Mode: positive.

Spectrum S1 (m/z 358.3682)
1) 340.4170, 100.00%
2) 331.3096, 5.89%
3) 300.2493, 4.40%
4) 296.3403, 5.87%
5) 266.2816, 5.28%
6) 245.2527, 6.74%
Best ion formula, uncertain: C22H48NO2+. Some main peaks are unassigned, so the spectrum may be mixed. Observed at 25.8 min.

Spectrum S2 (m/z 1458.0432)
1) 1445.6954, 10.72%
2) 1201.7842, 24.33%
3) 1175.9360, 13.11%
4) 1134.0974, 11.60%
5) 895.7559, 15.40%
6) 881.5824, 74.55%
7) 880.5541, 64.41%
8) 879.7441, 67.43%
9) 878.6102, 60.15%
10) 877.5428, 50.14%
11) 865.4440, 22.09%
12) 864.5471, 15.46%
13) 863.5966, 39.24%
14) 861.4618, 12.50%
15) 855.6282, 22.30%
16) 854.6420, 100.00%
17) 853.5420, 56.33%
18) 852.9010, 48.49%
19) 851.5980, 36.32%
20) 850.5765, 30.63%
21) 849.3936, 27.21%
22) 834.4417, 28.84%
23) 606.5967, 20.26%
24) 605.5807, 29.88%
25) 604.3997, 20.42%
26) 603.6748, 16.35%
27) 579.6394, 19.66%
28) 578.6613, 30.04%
Best ion formula, uncertain: C81H151O17P2+. This ion alone may not settle the call. Some main peaks are unassigned, so the spectrum may be mixed. Observed at 26.0 min.

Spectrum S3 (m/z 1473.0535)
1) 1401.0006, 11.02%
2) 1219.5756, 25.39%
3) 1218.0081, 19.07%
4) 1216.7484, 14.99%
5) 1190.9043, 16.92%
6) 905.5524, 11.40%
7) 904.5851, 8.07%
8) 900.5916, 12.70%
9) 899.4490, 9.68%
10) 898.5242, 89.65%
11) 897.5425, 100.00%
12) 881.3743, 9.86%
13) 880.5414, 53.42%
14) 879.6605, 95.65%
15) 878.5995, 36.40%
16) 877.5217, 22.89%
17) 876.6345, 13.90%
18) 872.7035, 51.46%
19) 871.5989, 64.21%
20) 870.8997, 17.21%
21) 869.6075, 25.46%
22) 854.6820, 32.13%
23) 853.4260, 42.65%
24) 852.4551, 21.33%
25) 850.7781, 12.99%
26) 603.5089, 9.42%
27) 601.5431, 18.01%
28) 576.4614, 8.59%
Best ion formula, uncertain: C81H152NO17P2+. Some main peaks are unassigned, so the spectrum may be mixed. Observed at 25.8 min.

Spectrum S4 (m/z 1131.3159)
1) 1098.3192, 6.26%
2) 1097.1444, 6.64%
3) 654.2162, 9.33%
4) 505.2512, 16.32%
5) 504.2175, 19.69%
6) 503.1603, 32.96%
7) 432.1321, 20.25%
8) 431.0953, 72.51% (C19H20NaO10+)
9) 430.0868, 95.90% (C19H19NaO10+•)
10) 429.0916, 100.00%
11) 416.1943, 7.50%
12) 358.0821, 21.73% (C20H15NaO5+•)
13) 357.0562, 47.53%
14) 356.1355, 73.14%
15) 355.0493, 59.33% (C9H16NaO13+)
16) 343.1421, 23.55%
17) 342.1013, 27.71% (C24H15NaO+•)
18) 341.0369, 34.81%
19) 326.9261, 13.26%
20) 326.1322, 7.85%
21) 325.0882, 10.19%
22) 295.1398, 6.73% (C12H23O8+)
23) 283.0934, 12.10% (C15H16NaO4+)
24) 282.0053, 23.91%
25) 281.0224, 25.88%
26) 268.0461, 10.04%
27) 267.0628, 19.30% (C14H12NaO4+)
28) 251.0163, 14.47% (C9H8NaO7+)
Best ion formula, uncertain: C50H60NaO28+. Estimated probability 0.57. Observed at 25.7 min.

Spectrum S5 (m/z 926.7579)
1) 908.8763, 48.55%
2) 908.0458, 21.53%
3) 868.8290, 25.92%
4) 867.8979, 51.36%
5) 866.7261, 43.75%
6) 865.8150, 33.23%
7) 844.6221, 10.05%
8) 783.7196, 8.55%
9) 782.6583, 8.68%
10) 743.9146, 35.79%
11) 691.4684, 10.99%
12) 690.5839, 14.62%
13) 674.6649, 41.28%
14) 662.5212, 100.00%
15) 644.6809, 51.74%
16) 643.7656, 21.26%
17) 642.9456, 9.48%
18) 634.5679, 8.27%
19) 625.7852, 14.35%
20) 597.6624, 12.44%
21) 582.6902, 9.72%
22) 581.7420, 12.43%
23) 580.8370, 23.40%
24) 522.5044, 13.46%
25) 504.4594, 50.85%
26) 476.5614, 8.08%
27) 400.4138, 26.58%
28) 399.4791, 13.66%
Best ion formula, uncertain: C54H105NO8P+. This ion alone may not settle the call. Observed at 25.8 min.

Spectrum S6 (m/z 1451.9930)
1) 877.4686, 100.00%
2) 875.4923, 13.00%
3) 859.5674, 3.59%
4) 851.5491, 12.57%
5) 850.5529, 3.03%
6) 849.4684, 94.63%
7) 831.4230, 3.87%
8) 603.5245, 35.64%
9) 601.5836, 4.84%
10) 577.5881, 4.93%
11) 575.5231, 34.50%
Best ion formula, uncertain: C79H146NaO17P2+. A better scan would help confirm this. Some main peaks are unassigned, so the spectrum may be mixed. Observed at 25.7 min.

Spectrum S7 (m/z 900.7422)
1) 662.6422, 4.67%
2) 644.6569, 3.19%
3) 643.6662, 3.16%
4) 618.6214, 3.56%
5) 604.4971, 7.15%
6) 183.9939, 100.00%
Best ion formula, uncertain: C52H103NO8P+. A better scan would help confirm this. Observed at 25.9 min.

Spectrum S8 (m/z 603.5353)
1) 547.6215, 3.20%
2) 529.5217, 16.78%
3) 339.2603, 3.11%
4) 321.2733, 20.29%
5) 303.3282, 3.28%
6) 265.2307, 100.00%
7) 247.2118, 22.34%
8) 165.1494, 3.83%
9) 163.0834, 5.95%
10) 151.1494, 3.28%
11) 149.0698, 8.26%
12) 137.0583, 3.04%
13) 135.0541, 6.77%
Best ion formula, uncertain: C39H71O4+. Some main peaks are unassigned, so the spectrum may be mixed. Observed at 26.1 min.

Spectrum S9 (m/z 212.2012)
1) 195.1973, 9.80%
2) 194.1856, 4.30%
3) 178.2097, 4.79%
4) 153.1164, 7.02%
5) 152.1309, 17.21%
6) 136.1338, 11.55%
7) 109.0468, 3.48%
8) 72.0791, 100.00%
Best ion formula, uncertain: C13H26NO+. Some main peaks are unassigned, so the spectrum may be mixed. Observed at 26.1 min.

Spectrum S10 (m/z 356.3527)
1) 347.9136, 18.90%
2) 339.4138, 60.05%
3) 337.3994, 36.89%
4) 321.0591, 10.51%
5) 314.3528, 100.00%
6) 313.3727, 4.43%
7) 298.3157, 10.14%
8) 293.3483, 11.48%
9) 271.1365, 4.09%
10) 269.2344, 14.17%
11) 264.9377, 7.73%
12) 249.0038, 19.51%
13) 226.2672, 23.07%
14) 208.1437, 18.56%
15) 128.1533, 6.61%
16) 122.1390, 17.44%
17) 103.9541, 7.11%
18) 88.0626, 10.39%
The ion is C22H46NO2+. Observed at 26.1 min.

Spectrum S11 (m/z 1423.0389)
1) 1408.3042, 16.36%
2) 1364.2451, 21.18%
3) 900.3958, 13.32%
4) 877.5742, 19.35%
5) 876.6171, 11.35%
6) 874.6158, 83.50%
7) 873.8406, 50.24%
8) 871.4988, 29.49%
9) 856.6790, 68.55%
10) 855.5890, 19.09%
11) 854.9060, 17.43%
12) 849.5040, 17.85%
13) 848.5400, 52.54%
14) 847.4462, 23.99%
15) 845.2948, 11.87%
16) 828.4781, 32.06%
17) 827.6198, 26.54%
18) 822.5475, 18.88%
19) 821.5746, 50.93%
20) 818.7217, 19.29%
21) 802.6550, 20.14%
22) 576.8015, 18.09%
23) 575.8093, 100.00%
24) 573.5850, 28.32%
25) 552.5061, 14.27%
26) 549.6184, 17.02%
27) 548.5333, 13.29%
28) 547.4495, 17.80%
Best ion formula, uncertain: C77H150NO17P2+. Some main peaks are unassigned, so the spectrum may be mixed. Observed at 25.9 min.

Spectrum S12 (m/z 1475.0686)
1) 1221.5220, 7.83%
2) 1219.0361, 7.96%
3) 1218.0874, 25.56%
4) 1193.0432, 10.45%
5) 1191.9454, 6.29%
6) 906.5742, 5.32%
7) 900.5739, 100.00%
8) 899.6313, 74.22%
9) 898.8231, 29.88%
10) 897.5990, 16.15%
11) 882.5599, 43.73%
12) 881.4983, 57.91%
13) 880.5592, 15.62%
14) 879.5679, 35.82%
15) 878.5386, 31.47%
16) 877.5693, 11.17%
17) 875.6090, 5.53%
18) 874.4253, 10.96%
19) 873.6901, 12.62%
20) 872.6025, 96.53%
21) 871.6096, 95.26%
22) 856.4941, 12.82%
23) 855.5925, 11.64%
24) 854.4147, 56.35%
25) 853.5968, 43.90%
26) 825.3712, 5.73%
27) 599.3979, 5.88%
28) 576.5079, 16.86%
Best ion formula, uncertain: C81H154NO17P2+. A better scan would help confirm this. Some main peaks are unassigned, so the spectrum may be mixed. Observed at 25.9 min.

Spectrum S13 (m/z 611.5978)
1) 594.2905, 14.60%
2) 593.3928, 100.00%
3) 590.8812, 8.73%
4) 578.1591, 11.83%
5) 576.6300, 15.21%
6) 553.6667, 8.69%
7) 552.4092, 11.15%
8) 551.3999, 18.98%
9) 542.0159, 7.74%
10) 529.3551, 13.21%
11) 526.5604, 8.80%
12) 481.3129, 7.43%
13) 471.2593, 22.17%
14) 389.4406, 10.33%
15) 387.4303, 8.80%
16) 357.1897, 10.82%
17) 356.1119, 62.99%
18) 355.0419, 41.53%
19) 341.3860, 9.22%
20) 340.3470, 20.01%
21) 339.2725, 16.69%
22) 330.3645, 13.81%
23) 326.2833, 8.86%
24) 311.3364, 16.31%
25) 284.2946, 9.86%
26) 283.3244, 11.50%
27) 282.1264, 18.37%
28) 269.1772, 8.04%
The ion is C39H79O4+. A better scan would help confirm this. Some main peaks are unassigned, so the spectrum may be mixed. Observed at 26.1 min.

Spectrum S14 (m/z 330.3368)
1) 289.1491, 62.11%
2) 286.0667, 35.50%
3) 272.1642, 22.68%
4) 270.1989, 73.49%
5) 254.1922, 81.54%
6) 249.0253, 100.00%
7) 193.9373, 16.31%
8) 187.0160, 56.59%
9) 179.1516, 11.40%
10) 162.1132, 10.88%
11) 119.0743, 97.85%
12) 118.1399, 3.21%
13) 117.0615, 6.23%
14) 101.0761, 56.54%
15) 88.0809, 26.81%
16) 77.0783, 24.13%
Best ion formula, uncertain: C20H44NO2+. Some main peaks are unassigned, so the spectrum may be mixed. Observed at 25.8 min.

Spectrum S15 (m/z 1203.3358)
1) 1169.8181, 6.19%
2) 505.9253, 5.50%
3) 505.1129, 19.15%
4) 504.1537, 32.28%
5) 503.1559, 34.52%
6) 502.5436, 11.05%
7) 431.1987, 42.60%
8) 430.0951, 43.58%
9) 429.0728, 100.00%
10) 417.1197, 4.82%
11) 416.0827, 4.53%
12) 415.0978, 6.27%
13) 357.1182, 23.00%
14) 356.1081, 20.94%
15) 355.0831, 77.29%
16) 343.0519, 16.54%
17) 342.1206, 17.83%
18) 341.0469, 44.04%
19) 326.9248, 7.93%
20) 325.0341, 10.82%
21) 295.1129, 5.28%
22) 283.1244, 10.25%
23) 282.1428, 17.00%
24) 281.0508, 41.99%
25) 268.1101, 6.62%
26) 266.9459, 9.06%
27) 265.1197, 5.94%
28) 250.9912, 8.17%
Likely siloxane background ion. A better scan would help confirm this. Estimated probability 0.93. Observed at 26.0 min.

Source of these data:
Species: Homo sapiens
Acquired on: LTQ Orbitrap Velos
Preparation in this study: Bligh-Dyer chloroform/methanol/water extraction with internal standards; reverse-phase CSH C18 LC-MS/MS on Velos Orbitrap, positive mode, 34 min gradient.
This injection: treatment: viral protein N plasmid; time: 48 h; strain: HEK293T; material: cells
Study: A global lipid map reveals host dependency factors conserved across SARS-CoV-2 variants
